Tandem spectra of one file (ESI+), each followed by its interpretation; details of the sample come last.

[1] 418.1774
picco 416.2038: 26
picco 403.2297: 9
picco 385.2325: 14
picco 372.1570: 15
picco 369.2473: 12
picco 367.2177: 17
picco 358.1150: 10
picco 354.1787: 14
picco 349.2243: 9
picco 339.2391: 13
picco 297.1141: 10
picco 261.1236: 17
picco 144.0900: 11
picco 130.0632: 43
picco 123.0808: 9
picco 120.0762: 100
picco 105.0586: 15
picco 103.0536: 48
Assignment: Unknown. Observed at 14.8 min.

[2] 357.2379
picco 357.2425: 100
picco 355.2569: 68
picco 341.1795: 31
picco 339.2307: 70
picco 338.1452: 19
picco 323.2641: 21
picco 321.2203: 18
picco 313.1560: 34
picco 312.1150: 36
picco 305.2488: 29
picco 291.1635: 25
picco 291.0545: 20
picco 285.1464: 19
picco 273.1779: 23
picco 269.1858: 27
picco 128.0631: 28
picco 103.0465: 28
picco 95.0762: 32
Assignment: No annotation. Observed at 14.8 min.

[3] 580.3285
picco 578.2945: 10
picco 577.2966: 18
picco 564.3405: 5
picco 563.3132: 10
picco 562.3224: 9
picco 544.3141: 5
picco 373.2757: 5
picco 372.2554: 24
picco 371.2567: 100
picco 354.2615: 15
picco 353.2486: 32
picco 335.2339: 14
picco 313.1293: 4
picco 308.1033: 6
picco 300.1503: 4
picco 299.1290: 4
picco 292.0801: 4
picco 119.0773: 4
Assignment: Ranked ion formulas (unconfirmed): C29H51NNaO7S+, score 0.10. Observed at 14.9 min.

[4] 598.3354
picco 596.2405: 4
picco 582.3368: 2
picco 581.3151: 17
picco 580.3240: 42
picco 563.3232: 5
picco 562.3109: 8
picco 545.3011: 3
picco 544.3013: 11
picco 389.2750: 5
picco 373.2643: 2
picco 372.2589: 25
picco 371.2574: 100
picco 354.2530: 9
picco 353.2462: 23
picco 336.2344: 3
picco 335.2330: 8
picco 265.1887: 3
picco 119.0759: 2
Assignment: Mass differences fit H2O to 580.3240, 3 H2O to 544.3013. Observed at 15.0 min.

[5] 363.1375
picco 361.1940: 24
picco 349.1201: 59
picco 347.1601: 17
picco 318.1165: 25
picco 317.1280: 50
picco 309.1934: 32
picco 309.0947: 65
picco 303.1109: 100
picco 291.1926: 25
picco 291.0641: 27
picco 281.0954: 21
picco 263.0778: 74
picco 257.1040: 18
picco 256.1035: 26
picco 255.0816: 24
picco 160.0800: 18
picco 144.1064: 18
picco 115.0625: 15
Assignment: Mass differences fit CH3NO to 318.1165. Observed at 15.0 min.

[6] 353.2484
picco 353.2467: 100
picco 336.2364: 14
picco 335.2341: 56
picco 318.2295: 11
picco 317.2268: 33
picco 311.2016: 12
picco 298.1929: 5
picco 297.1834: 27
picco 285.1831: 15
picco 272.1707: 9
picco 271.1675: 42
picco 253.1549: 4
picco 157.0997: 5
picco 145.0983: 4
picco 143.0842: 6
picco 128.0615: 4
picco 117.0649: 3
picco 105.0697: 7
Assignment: Mass differences fit 2 H2O to 317.2268, C3H6 to 311.2016. Ion formula C24H33O2+; adduct and structure open. May be an in-source fragment. Observed at 15.0 min.

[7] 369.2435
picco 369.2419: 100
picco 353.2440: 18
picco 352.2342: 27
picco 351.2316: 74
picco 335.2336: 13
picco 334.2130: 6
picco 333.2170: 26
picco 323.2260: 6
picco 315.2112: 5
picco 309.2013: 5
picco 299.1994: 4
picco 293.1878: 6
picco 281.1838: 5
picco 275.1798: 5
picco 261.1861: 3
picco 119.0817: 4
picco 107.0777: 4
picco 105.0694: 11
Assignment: Mass differences fit H2O to 351.2316. Likely formula C24H32O3 ([M+H]+, ion C24H33O3+). Observed at 15.2 min.

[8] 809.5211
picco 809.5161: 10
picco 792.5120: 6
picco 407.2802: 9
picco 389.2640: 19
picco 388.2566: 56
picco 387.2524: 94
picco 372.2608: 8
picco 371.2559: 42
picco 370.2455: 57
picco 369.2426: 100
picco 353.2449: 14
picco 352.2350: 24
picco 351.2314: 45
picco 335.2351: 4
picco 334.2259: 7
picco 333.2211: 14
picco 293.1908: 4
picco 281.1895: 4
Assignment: Tentative composition C48H73O10+. This ion alone may not settle the call. Observed at 15.2 min.

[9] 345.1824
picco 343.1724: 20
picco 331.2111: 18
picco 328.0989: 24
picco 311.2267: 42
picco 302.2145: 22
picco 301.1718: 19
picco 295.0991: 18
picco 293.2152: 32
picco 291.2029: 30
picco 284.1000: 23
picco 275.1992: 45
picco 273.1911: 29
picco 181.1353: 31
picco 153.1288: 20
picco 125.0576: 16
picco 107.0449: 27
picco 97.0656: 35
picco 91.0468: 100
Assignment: Small ions: 97.0656 C6H9O+. Observed at 15.3 min.

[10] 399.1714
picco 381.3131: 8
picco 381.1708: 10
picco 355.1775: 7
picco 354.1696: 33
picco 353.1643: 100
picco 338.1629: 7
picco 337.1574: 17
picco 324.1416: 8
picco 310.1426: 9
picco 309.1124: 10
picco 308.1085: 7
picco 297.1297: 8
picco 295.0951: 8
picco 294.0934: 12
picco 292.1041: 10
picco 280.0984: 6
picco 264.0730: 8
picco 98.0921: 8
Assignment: Mass differences fit CH2O2 to 353.1643. Ranked ion formulas (unconfirmed): C22H24FN2O4+, score 0.37. Observed at 15.4 min.

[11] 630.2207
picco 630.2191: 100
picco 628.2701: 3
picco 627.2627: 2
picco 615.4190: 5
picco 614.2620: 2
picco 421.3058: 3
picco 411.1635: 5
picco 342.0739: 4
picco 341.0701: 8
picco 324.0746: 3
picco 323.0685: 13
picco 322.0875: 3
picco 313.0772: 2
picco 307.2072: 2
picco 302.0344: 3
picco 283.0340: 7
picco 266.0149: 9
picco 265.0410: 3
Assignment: Unassigned. Observed at 15.4 min.

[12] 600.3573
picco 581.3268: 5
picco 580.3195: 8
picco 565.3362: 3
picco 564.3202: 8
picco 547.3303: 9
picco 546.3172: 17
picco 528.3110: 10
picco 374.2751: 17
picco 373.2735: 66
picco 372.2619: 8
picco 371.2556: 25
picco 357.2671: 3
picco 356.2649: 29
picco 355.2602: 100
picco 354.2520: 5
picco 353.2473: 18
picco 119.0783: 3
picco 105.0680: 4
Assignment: No annotation. Observed at 15.5 min.

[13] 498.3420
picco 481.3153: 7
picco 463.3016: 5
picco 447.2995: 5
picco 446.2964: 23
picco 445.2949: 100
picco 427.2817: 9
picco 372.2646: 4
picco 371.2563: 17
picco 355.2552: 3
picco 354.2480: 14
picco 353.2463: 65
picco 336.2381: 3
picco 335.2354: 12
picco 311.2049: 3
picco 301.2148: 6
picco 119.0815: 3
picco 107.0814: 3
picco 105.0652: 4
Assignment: Likely formula C27H44O7 ([M+NH4]+, ion C27H48NO7+). Observed at 15.5 min.
Chance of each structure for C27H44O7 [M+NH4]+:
  CC(CCC(=O)OCC(O)CO)C1CCC2C3C(=O)CC4CC(O)CCC4(C)C3CC(O)C12C (in silico) 0.20
  other 0.80

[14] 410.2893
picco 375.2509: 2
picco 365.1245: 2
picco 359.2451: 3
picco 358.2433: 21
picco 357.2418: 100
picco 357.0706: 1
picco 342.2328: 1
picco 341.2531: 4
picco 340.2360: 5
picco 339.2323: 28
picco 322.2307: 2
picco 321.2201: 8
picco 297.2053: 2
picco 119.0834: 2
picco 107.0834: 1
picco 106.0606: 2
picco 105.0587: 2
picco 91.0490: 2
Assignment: Ranked ion formulas (unconfirmed): C23H40NO5+, score 0.23. Observed at 15.5 min.

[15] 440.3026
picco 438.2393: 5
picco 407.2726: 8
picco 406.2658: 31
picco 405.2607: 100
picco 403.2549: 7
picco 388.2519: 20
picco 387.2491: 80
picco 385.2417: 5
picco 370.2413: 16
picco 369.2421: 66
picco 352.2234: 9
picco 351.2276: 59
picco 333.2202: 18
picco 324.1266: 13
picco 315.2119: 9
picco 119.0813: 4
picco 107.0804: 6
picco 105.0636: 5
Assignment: Likely formula C24H38O6 ([M+NH4]+, ion C24H42NO6+). Observed at 15.5 min.

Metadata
Organisms in the study include: Salinispora, Pseudomonas stutzeri, Pseudomonas plecoglossicida, Bacillus velezensis
Acquired on: micrOTOF-Q II
Preparation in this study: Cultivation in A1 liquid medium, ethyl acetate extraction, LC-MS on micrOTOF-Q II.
Extract: ethyl acetate
Medium: A1 liquid medium
Material: culture extract
Data set: Dataset Creation from GNPS Molcular Networking - LOTE03
Keywords: Marine, Bacteria
Repository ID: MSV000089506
